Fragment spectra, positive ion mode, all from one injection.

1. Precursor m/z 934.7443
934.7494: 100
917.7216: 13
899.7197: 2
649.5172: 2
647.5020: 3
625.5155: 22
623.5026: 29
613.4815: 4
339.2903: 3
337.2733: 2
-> Main product ions: 625.5155 C41H69O4+, 623.5026 C41H67O4+. Likely formula C59H96O7 ([M+NH4]+, ion C59H100NO7+). Class: Glycerolipids. Confidence 0.89. RT 9.5 min.

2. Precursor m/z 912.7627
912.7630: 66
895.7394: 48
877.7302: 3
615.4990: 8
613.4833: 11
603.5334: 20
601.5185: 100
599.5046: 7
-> Fragment formulas: 895.7394 C57H99O7+, 613.4833 C39H65O5+, 603.5334 C39H71O4+, 601.5185 C39H69O4+. Tentative composition C57H102NO7+. RT 9.8 min.

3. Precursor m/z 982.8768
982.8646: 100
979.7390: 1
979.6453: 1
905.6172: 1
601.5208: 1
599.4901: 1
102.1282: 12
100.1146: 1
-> Tentative composition C63H116NO6+. Class: Glycerolipids. Confidence 0.81. RT 10.3 min.

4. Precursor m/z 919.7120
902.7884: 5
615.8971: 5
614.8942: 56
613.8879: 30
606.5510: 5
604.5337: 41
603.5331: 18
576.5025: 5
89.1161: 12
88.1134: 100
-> Tentative composition C57H100KO6+. Another ion of the same compound would help confirm this. RT 10.3 min.

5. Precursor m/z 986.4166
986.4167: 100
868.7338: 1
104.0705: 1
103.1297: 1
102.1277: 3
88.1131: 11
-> By mass alone: 104.0705 C4H10NO2+, 102.1277 C6H16N+, 88.1131 C5H14N+. RT 10.4 min.

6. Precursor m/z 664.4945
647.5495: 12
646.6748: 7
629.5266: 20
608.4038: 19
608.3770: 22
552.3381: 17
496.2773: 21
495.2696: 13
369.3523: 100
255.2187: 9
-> Tentative composition C39H70NO5S+. RT 10.7 min.

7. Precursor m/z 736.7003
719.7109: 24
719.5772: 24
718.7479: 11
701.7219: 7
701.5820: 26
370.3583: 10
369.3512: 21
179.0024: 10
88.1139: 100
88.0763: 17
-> Tentative composition C50H90NO2+. A better scan would help confirm this. RT 10.7 min.

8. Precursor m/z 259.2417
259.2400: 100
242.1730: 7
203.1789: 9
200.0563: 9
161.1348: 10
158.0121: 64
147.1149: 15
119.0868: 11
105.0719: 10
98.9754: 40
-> Tentative composition C19H31+. A better scan would help confirm this. Much of the strong signal is not assigned to this ion. RT 10.9 min.

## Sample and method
Species named by the depositors: Homo sapiens
This injection: clinical group: Diabetic; method: reversed-phase LC-MS QTOF positive mode; neuropathy: no neuropathy
Dataset: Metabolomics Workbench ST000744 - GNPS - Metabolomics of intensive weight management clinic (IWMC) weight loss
